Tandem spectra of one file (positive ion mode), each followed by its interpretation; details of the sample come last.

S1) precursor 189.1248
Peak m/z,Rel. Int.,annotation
85.085,0.069,
86.060,0.066,C4H8NO+ (C4H9NO2 lost)
86.097,0.548,C5H12N+ (C3H5NO3 lost)
97.968,0.079,
121.964,0.066,
132.101,0.675,
143.120,1.000,C7H15N2O+ (CH2O2 lost)
144.001,0.077,
144.116,0.140,
145.061,0.069,C5H9N2O3+ (C3H8 lost)
170.022,0.071,
171.113,0.146,C8H15N2O2+ (H2O lost)
184.122,0.116,
189.125,0.683,C8H17N2O3+ (precursor)
Likely formula C8H16N2O3 ([M+H]+, ion C8H17N2O3+). Likely class: Carboxylic acids and derivatives. A better scan would help confirm this. Estimated probability 0.93. tR 0.6 min.
Chance of each structure for C8H16N2O3 [M+H]+: Gly-Ile, CCC(C)C(NC(=O)CN)C(=O)O (15%); other (85%)

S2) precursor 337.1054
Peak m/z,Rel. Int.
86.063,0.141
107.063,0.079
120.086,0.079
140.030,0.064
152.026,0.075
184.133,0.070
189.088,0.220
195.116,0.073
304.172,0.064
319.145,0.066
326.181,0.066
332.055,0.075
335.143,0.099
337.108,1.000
Tentative composition C18H18NaO5+. This ion alone may not settle the call. tR 0.6 min.

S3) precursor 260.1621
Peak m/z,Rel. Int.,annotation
84.045,0.218,C4H6NO+ (C7H16N2O3 lost)
86.101,0.135,
101.071,0.266,C4H9N2O+ (C7H13NO3 lost)
132.103,0.529,C6H14NO2+ (C5H8N2O2 lost)
137.075,0.156,
197.130,0.657,C10H17N2O2+ (CH5NO2 lost)
218.057,0.152,
227.839,0.128,
242.150,1.000,C11H20N3O3+ (H2O lost)
243.100,0.149,
243.136,0.495,C11H19N2O4+ (NH3 lost)
244.119,0.128,
258.218,0.183,
260.164,0.270,C11H22N3O4+ (precursor)
Likely formula C11H21N3O4 ([M+H]+, ion C11H22N3O4+). Estimated probability 0.78. tR 0.6 min.

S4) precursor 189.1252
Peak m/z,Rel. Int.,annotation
86.099,0.578,C5H12N+ (C3H5NO3 lost)
87.107,0.093,
97.102,0.090,C7H13+ (CH4N2O3 lost)
110.997,0.080,
116.065,0.073,
121.099,0.121,C4H13N2O2+ (C4H4O lost)
126.062,0.070,
132.102,1.000,C6H14NO2+ (C2H3NO lost)
138.987,0.075,
143.117,0.741,C7H15N2O+ (CH2O2 lost)
159.970,0.070,
171.114,0.224,C8H15N2O2+ (H2O lost)
176.039,0.118,
189.125,0.623,C8H17N2O3+ (precursor)
[M+H]+ of C8H16N2O3; probably Gly-Leu, CC(C)CC(NC(=O)CN)C(=O)O or a near isomer. Estimated probability 0.78. tR 0.7 min.
Chance of each structure for C8H16N2O3 [M+H]+: Gly-Leu, CC(C)CC(NC(=O)CN)C(=O)O (78%); Gly-Ile, CCC(C)C(NC(=O)CN)C(=O)O (4%); other (18%)

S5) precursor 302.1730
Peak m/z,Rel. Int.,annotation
86.092,0.080,
120.082,0.092,C8H10N+ (C5H14N2O5 lost)
132.017,0.065,
132.067,1.000,C5H10NO3+ (C8H14N2O2 lost)
133.071,0.068,
143.120,0.309,C7H15N2O+ (C6H9NO4 lost)
145.055,0.057,
171.058,0.049,C10H7N2O+ (C3H17NO4 lost)
171.114,0.182,C8H15N2O2+ (C5H9NO3 lost)
173.093,0.056,C7H13N2O3+ (C6H11NO2 lost)
187.122,0.065,
211.008,0.048,
230.920,0.065,
285.167,0.053,
Tentative composition C13H24N3O5+. Estimated probability 0.53. tR 0.8 min.
Chance of each structure for C13H23N3O5 [M+H]+: CC(C)CC(NC(=O)CN)C(=O)N1CC(O)CC1C(=O)O (21%); other (79%)

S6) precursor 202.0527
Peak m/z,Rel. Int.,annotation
86.097,0.181,C5H12N+ (CHNaO3S lost)
97.029,0.048,C5H5O2+ (CH8NNaOS lost)
119.974,0.052,
122.063,0.057,C4H12NOS+ (C2HNaO2 lost)
122.095,1.000,C6H13NNa+ (SO3 lost)
132.102,0.061,
137.983,0.045,
140.078,0.061,
140.102,0.158,
156.141,0.052,
179.962,0.057,
184.074,0.052,
184.972,0.043,
202.051,0.326,C6H13NNaO3S+ (precursor)
Tentatively Cyclamate, O=S(=O)(O)NC1CCCCC1 (C6H13NO3S, [M+Na]+). Likely class: Organic sulfuric acids and derivatives. Estimated probability 0.67. tR 0.8 min.
Chance of each structure for C6H13NO3S [M+Na]+: Cyclamate, O=S(=O)(O)NC1CCCCC1 (67%); other (33%)

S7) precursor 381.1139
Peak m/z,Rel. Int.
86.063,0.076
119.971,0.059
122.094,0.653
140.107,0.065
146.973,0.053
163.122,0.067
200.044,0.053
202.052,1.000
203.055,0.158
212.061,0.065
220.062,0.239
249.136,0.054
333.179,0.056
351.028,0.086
Composition C12H26N2NaO6S2+; not identified further. tR 0.8 min.

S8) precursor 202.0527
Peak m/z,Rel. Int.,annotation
99.042,0.049,C3H8NaO2+ (C3H5NOS lost)
112.043,0.078,
119.977,0.075,
122.096,1.000,C6H13NNa+ (SO3 lost)
137.130,0.033,
140.106,0.251,
147.119,0.043,
163.019,0.055,
165.044,0.033,
174.027,0.051,
180.986,0.053,
185.127,0.049,
185.934,0.037,
202.051,0.414,C6H13NNaO3S+ (precursor)
Tentatively Cyclamate, O=S(=O)(O)NC1CCCCC1 (C6H13NO3S, [M+Na]+). Likely class: Organic sulfuric acids and derivatives. A better scan would help confirm this. Estimated probability 0.69. tR 0.8 min.
Chance of each structure for C6H13NO3S [M+Na]+: Cyclamate, O=S(=O)(O)NC1CCCCC1 (69%); other (31%)

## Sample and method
Organism or sample type: Homo sapiens
Mass spectrometer: impact
Clinical group: healthy
Time: day 2
Method: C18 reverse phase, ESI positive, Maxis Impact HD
Material: feces
Extract: ethanol-water (9:1)
Dataset: Malawi Legume Study
